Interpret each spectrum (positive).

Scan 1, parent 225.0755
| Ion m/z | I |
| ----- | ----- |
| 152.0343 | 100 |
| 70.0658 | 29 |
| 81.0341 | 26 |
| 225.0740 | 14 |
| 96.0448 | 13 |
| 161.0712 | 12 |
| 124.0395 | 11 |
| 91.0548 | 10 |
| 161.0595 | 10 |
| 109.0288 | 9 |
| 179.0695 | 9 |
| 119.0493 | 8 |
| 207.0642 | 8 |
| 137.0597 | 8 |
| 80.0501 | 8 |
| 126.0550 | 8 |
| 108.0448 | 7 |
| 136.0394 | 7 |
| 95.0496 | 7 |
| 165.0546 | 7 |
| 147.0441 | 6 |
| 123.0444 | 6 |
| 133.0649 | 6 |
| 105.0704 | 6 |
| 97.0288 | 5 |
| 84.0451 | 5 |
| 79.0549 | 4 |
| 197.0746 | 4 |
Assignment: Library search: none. No formula scored well. Fragments with one fitting formula: 152.0343 C7H6NO3+, 123.0444 C7H7O2+, 109.0288 C6H5O2+, 108.0448 C6H6NO+, 105.0704 C8H9+, 97.0288 C5H5O2+, 96.0448 C5H6NO+, 95.0496 C6H7O+, 91.0548 C7H7+, 81.0341 C5H5O+, 80.0501 C5H6N+. RT = 7.5 min

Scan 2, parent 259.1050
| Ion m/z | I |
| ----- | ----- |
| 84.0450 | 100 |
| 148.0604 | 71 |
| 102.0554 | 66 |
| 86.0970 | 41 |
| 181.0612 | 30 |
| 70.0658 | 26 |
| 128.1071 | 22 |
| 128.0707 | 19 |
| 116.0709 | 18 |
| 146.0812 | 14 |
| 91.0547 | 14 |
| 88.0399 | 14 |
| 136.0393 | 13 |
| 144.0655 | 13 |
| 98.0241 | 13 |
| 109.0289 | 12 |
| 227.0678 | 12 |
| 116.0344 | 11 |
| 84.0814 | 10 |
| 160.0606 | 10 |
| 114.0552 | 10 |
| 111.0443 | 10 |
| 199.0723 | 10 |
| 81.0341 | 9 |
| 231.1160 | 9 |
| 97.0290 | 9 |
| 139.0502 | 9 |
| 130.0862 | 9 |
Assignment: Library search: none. Tentative formulas, best first: C7H20N2O6P+ (89% of fragment height). Fragments with one fitting formula: 160.0606 C6H10NO4+, 148.0604 C5H10NO4+, 146.0812 C6H12NO3+, 144.0655 C6H10NO3+, 139.0502 C6H7N2O2+, 136.0393 C7H6NO2+, 130.0862 C6H12NO2+, 128.1071 C7H14NO+, 128.0707 C6H10NO2+, 116.0709 C5H10NO2+, 116.0344 C4H6NO3+, 114.0552 C5H8NO2+, 111.0443 C6H7O2+, 109.0289 C6H5O2+, 102.0554 C4H8NO2+, 98.0241 C4H4NO2+, 97.0290 C5H5O2+, 91.0547 C7H7+, 88.0399 C3H6NO2+, 86.0970 C5H12N+, 84.0814 C5H10N+, 84.0450 C4H6NO+, 81.0341 C5H5O+. RT = 7.5 min

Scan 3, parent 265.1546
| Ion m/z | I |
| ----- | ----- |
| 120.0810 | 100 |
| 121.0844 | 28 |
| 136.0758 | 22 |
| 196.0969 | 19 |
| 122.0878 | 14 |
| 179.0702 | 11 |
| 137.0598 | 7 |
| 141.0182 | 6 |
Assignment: [M+H]+ of C14H20N2O3; a weak lead is Phenylalanylvaline, CC(C)C(NC(=O)C(N)Cc1ccccc1)C(=O)O or something close to it. Estimated probability 0.54. RT = 7.6 min.
Peak formulas, by exact mass: 120.0810 = C8H10N+ (loss of C6H11NO3) | 136.0758 = C8H10NO+ (loss of C6H11NO2) | 137.0598 = C8H9O2+ (loss of C6H12N2O) | 179.0702 = C10H11O3+ (loss of C4H10N2) | 196.0969 = C10H14NO3+ (loss of C4H7N)
Possible structures for C14H20N2O3 [M+H]+ (probability): 0.44 Phenylalanylvaline, CC(C)C(NC(=O)C(N)Cc1ccccc1)C(=O)O | 0.56 something else

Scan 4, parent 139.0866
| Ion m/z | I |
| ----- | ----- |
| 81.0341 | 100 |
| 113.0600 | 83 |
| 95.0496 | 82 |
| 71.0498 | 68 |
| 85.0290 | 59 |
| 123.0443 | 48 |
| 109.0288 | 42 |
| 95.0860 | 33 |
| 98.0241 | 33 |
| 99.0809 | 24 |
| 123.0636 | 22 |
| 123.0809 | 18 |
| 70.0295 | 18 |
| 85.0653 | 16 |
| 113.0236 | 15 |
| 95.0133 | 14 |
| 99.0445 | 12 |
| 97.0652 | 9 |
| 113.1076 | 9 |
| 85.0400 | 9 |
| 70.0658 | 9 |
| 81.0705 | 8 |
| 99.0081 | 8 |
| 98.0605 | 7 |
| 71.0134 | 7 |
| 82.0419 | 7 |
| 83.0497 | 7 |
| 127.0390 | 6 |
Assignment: Ion formula C7H11N2O+; adduct and structure open. Much of the strong signal is not assigned to this ion. RT = 7.6 min

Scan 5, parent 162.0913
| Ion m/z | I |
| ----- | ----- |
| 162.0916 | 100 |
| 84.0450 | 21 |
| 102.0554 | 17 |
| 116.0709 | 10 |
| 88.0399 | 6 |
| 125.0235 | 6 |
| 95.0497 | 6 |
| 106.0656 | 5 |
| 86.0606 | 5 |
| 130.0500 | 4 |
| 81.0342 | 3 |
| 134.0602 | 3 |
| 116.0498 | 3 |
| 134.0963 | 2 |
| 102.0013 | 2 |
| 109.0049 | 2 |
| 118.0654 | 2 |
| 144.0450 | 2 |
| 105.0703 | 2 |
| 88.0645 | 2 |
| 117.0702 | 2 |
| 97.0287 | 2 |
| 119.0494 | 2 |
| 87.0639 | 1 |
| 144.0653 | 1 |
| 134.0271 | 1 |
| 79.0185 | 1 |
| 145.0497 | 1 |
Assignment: Likely formula C10H11NO ([M+H]+, ion C10H12NO+). Estimated probability 0.84. RT = 7.6 min.
Peak formulas, by exact mass: 79.0185 = C5H3O+ (loss of C5H9N) | 81.0342 = C5H5O+ (loss of C5H7N) | 84.0450 = C4H6NO+ (loss of C6H6) | 86.0606 = C4H8NO+ (loss of C6H4) | 95.0497 = C6H7O+ (loss of C4H5N) | 105.0703 = C8H9+ (loss of C2H3NO) | 106.0656 = C7H8N+ (loss of C3H4O) | 116.0498 = C8H6N+ (loss of C2H6O) | 117.0702 = C9H9+ (loss of CH3NO) | 118.0654 = C8H8N+ (loss of C2H4O) | 119.0494 = C8H7O+ (loss of C2H5N) | 134.0602 = C8H8NO+ (loss of C2H4) | 134.0963 = C9H12N+ (loss of CO) | 162.0916 = C10H12NO+ precursor

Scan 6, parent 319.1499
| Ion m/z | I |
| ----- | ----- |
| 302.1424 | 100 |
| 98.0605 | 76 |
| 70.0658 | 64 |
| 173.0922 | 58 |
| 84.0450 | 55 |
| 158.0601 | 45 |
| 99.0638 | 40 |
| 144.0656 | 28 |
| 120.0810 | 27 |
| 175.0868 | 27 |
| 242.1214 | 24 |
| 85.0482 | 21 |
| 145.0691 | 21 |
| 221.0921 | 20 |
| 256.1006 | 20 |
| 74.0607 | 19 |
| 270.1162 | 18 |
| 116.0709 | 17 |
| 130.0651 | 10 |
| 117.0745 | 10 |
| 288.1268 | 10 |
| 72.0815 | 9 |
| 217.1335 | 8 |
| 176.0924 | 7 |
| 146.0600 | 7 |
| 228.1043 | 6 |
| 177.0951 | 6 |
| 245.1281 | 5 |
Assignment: Tentative composition C13H23N2O7+. Estimated probability 0.58. RT = 7.6 min.
Peak formulas, by exact mass: 70.0658 = C4H8N+ | 72.0815 = C4H10N+ | 74.0607 = C3H8NO+ | 84.0450 = C4H6NO+ | 98.0605 = C5H8NO+ | 116.0709 = C5H10NO2+ | 120.0810 = C8H10N+ (loss of C5H13NO7) | 130.0651 = C9H8N+ (loss of C4H15NO7) | 144.0656 = C6H10NO3+ (loss of C7H13NO4) | 146.0600 = C9H8NO+ (loss of C4H15NO6) | 158.0601 = C10H8NO+ (loss of C3H15NO6) | 173.0922 = C7H13N2O3+ (loss of C6H10O4) | 175.0868 = C10H11N2O+ (loss of C3H12O6) | 221.0921 = C11H13N2O3+ (loss of C2H10O4)

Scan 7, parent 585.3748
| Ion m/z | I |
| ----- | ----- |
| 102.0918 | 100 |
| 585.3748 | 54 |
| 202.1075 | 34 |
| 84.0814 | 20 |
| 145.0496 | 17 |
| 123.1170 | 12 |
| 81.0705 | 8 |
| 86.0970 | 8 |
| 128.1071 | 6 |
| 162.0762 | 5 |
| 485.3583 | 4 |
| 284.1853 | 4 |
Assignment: Tentative composition C30H53N2O9+. Estimated probability 0.69. RT = 7.6 min.
Peak formulas, by exact mass: 81.0705 = C6H9+ | 84.0814 = C5H10N+ | 86.0970 = C5H12N+ | 102.0918 = C5H12NO+ | 123.1170 = C9H15+ | 128.1071 = C7H14NO+ | 145.0496 = C6H9O4+ | 162.0762 = C6H12NO4+ | 202.1075 = C9H16NO4+ | 284.1853 = C15H26NO4+ | 485.3583 = C26H49N2O6+ (loss of C4H4O3) | 585.3748 = C30H53N2O9+ precursor
Possible structures for C30H52N2O9 [M+H]+ (probability): 0.10 CC1(C)CC(OC(=O)CCC(=O)OC2CC(C)(C)N(CCOC(=O)CCC(=O)O)C(C)(C)C2)CC(C)(C)N1CCO (in silico) | 0.90 something else

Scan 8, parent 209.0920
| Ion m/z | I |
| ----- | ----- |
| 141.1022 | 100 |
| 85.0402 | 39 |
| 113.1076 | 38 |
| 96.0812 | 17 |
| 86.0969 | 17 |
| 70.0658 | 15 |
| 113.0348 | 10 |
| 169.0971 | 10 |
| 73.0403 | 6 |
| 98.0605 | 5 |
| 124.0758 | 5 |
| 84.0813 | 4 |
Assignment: Tentative composition C10H13N2O3+. Estimated probability 0.65. RT = 7.6 min.
Peak formulas, by exact mass: 70.0658 = C4H8N+ (loss of C6H5NO3) | 73.0403 = C2H5N2O+ (loss of C8H8O2) | 84.0813 = C5H10N+ (loss of C5H3NO3) | 85.0402 = C3H5N2O+ (loss of C7H8O2) | 96.0812 = C6H10N+ (loss of C4H3NO3) | 98.0605 = C5H8NO+ (loss of C5H5NO2) | 113.0348 = C4H5N2O2+ (loss of C6H8O) | 124.0758 = C7H10NO+ (loss of C3H3NO2)

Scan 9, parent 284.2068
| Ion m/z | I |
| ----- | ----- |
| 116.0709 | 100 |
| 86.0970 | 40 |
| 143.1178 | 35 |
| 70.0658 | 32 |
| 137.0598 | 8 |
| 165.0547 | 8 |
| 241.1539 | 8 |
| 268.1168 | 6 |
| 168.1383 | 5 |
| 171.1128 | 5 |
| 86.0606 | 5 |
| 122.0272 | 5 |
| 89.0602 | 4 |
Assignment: Ion formula C12H30NO6+; adduct and structure open. A better scan would help confirm this. Estimated probability 0.96. RT = 7.6 min.
Peak formulas, by exact mass: 89.0602 = C4H9O2+ (loss of C8H21NO4) | 137.0598 = C8H9O2+ (loss of C4H21NO4) | 168.1383 = C10H18NO+ (loss of C2H12O5)

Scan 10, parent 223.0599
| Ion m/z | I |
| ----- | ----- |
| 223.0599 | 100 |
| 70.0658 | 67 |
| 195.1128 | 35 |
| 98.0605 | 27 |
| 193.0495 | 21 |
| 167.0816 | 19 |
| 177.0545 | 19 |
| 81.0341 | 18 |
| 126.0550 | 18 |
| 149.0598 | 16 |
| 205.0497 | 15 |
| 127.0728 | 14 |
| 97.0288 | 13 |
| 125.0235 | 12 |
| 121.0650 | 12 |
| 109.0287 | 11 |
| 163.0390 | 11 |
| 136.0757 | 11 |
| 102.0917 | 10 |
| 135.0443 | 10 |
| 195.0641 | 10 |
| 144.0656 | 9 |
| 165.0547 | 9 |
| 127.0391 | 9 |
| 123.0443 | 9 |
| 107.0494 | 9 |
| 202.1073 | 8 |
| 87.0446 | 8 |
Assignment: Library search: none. No formula scored well. Neutral losses: H2O to 205.0497, CH2O to 193.0495, CH2O2 to 177.0545, C2H2O3 to 149.0598. Fragments with one fitting formula: 144.0656 C6H10NO3+, 127.0391 C6H7O3+, 125.0235 C6H5O3+, 123.0443 C7H7O2+, 121.0650 C8H9O+, 109.0287 C6H5O2+, 107.0494 C7H7O+, 97.0288 C5H5O2+, 87.0446 C4H7O2+, 81.0341 C5H5O+. RT = 7.6 min

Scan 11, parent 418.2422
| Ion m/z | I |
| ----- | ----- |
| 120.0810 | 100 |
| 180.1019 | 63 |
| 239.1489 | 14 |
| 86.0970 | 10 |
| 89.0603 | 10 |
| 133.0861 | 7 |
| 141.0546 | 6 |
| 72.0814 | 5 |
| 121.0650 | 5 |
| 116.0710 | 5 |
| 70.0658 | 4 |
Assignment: Tentative composition C19H33N5NaO4+. This ion alone may not settle the call. Estimated probability 0.74. RT = 7.7 min.
Peak formulas, by exact mass: 70.0658 = C4H8N+ | 72.0814 = C4H10N+ | 86.0970 = C5H12N+ | 116.0710 = C5H10NO2+ | 120.0810 = C8H10N+ | 121.0650 = C8H9O+ | 141.0546 = C7H9O3+ | 180.1019 = C10H14NO2+ | 239.1489 = C9H20N4NaO2+ (loss of C10H13NO2)

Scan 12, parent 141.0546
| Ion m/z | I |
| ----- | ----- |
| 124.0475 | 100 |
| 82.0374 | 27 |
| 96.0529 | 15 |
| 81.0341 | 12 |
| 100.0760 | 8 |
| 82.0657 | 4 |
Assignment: Likely formula C7H8O3 ([M+H]+, ion C7H9O3+). Much of the strong signal is not assigned to this ion. RT = 7.7 min

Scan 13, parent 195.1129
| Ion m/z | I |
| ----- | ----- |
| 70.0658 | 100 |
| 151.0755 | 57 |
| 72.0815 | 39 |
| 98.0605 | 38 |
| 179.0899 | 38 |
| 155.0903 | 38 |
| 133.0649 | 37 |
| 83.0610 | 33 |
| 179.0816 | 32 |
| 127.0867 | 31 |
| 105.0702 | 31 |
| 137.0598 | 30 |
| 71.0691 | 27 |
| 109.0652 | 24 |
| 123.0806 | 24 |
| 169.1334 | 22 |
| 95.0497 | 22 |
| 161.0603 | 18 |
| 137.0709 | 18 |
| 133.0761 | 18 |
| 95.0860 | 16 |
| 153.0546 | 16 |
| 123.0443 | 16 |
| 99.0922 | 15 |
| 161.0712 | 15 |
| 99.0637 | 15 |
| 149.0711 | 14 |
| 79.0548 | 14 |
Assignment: Tentative composition C10H15N2O2+. Estimated probability 0.67. RT = 7.7 min.
Peak formulas, by exact mass: 70.0658 = C4H8N+ (loss of C6H7NO2) | 72.0815 = C4H10N+ (loss of C6H5NO2) | 79.0548 = C6H7+ (loss of C4H8N2O2) | 83.0610 = C4H7N2+ (loss of C6H8O2) | 95.0497 = C6H7O+ (loss of C4H8N2O) | 95.0860 = C7H11+ (loss of C3H4N2O2) | 98.0605 = C5H8NO+ (loss of C5H7NO) | 99.0922 = C5H11N2+ (loss of C5H4O2) | 105.0702 = C8H9+ (loss of C2H6N2O2) | 109.0652 = C7H9O+ (loss of C3H6N2O) | 123.0443 = C7H7O2+ (loss of C3H8N2) | 123.0806 = C8H11O+ (loss of C2H4N2O) | 127.0867 = C6H11N2O+ (loss of C4H4O) | 133.0649 = C9H9O+ (loss of CH6N2O) | 133.0761 = C8H9N2+ (loss of C2H6O2) | 137.0598 = C8H9O2+ (loss of C2H6N2) | 137.0709 = C7H9N2O+ (loss of C3H6O) | 149.0711 = C8H9N2O+ (loss of C2H6O) | 151.0755 = C9H11O2+ (loss of CH4N2) | 161.0712 = C9H9N2O+ (loss of CH6O) | 179.0816 = C9H11N2O2+ (loss of CH4)

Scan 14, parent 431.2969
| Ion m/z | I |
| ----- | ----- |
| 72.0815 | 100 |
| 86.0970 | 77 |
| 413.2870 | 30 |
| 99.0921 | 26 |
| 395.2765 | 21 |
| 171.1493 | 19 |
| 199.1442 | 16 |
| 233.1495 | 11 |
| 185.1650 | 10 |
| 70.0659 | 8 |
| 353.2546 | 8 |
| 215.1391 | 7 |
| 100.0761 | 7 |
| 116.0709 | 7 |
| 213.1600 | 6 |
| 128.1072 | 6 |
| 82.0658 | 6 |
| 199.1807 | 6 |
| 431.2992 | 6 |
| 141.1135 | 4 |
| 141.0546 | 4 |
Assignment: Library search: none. No formula scored well. Neutral losses: H2O to 413.2870, 2 H2O to 395.2765. Fragments with one fitting formula: 171.1493 C9H19N2O+, 128.1072 C7H14NO+, 116.0709 C5H10NO2+, 100.0761 C5H10NO+, 99.0921 C5H11N2+, 86.0970 C5H12N+. RT = 7.7 min

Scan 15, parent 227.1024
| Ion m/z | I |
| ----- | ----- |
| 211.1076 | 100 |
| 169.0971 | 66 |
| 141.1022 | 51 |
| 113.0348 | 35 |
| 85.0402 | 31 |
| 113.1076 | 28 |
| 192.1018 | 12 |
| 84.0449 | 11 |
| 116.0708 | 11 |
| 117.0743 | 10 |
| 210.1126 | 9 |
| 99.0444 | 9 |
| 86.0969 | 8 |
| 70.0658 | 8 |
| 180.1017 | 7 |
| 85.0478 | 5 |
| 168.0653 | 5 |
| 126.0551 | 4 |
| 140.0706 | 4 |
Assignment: Likely formula C10H14N2O4 ([M+H]+, ion C10H15N2O4+). Estimated probability 0.73. RT = 7.7 min.
Peak formulas, by exact mass: 70.0658 = C4H8N+ (loss of C6H7NO4) | 84.0449 = C4H6NO+ (loss of C6H9NO3) | 85.0402 = C3H5N2O+ (loss of C7H10O3) | 86.0969 = C5H12N+ (loss of C5H3NO4) | 99.0444 = C5H7O2+ (loss of C5H8N2O2) | 113.0348 = C4H5N2O2+ (loss of C6H10O2) | 113.1076 = C6H13N2+ (loss of C4H2O4) | 116.0708 = C5H10NO2+ (loss of C5H5NO2) | 126.0551 = C6H8NO2+ (loss of C4H7NO2) | 140.0706 = C7H10NO2+ (loss of C3H5NO2) | 141.1022 = C7H13N2O+ (loss of C3H2O3) | 168.0653 = C8H10NO3+ (loss of C2H5NO) | 169.0971 = C8H13N2O2+ (loss of C2H2O2)

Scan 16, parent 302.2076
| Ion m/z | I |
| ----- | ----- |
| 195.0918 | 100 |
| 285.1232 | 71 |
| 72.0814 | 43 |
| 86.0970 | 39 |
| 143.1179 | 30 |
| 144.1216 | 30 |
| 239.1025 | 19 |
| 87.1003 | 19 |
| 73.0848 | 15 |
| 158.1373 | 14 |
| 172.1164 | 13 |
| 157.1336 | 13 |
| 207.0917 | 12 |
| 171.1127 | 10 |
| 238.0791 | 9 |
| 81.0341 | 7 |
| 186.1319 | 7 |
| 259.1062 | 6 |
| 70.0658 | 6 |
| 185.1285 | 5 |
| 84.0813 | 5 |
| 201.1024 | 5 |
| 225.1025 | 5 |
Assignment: Likely formula C14H27N3O4 ([M+H]+, ion C14H28N3O4+). Much of the strong signal is not assigned to this ion. RT = 7.7 min

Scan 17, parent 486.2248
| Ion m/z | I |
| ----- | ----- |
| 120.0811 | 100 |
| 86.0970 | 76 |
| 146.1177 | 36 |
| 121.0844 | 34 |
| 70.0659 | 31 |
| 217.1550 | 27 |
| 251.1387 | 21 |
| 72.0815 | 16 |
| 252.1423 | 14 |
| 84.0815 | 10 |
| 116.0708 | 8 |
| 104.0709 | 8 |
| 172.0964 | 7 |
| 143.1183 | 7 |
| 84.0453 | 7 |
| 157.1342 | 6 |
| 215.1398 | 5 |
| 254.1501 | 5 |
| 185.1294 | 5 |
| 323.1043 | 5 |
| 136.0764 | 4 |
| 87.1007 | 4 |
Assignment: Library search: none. No formula scored well. Fragments with one fitting formula: 157.1342 C8H17N2O+, 146.1177 C7H16NO2+, 143.1183 C7H15N2O+, 120.0811 C8H10N+, 116.0708 C5H10NO2+, 104.0709 C4H10NO2+, 86.0970 C5H12N+. RT = 7.7 min

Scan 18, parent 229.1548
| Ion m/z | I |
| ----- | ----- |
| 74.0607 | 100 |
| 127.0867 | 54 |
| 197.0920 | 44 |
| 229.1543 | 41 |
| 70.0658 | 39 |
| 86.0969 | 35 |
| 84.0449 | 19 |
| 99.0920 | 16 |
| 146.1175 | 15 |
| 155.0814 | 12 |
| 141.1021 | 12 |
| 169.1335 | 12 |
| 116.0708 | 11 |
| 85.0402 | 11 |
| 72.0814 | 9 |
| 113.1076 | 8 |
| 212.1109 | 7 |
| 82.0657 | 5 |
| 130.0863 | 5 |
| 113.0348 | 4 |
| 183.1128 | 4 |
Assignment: Tentative composition C11H21N2O3+. Class: Carboxylic acids and derivatives. Estimated probability 0.63. RT = 7.7 min.
Peak formulas, by exact mass: 70.0658 = C4H8N+ (loss of C7H13NO3) | 72.0814 = C4H10N+ (loss of C7H11NO3) | 74.0607 = C3H8NO+ (loss of C8H13NO2) | 82.0657 = C5H8N+ (loss of C6H13NO3) | 84.0449 = C4H6NO+ (loss of C7H15NO2) | 85.0402 = C3H5N2O+ (loss of C8H16O2) | 86.0969 = C5H12N+ (loss of C6H9NO3) | 99.0920 = C5H11N2+ (loss of C6H10O3) | 113.0348 = C4H5N2O2+ (loss of C7H16O) | 113.1076 = C6H13N2+ (loss of C5H8O3) | 116.0708 = C5H10NO2+ (loss of C6H11NO) | 127.0867 = C6H11N2O+ (loss of C5H10O2) | 130.0863 = C6H12NO2+ (loss of C5H9NO) | 141.1021 = C7H13N2O+ (loss of C4H8O2) | 146.1175 = C7H16NO2+ (loss of C4H5NO) | 155.0814 = C7H11N2O2+ (loss of C4H10O) | 169.1335 = C9H17N2O+ (loss of C2H4O2) | 183.1128 = C9H15N2O2+ (loss of C2H6O) | 229.1543 = C11H21N2O3+ precursor

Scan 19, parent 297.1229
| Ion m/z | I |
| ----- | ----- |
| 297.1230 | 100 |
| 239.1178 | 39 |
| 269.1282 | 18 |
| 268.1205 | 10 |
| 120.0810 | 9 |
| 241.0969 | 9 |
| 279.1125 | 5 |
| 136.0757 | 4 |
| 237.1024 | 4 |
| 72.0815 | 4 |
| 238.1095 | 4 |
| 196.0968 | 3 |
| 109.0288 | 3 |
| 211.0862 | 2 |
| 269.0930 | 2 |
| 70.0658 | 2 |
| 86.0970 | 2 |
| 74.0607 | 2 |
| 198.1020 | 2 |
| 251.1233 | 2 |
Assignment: Tentative composition C17H17N2O3+. Estimated probability 0.60. RT = 7.8 min.
Peak formulas, by exact mass: 70.0658 = C4H8N+ | 72.0815 = C4H10N+ | 74.0607 = C3H8NO+ | 109.0288 = C6H5O2+ (loss of C11H12N2O) | 120.0810 = C8H10N+ (loss of C9H7NO3) | 136.0757 = C8H10NO+ (loss of C9H7NO2) | 211.0862 = C13H11N2O+ (loss of C4H6O2) | 237.1024 = C15H13N2O+ (loss of C2H4O2) | 239.1178 = C15H15N2O+ (loss of C2H2O2) | 241.0969 = C14H13N2O2+ (loss of C3H4O) | 268.1205 = C16H16N2O2+• | 269.0930 = C15H13N2O3+ (loss of C2H4) | 269.1282 = C16H17N2O2+ (loss of CO) | 279.1125 = C17H15N2O2+ (loss of H2O) | 297.1230 = C17H17N2O3+ precursor

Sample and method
Instrument: Q Exactive
Sample: extract: methanol; run type: medium control
Study: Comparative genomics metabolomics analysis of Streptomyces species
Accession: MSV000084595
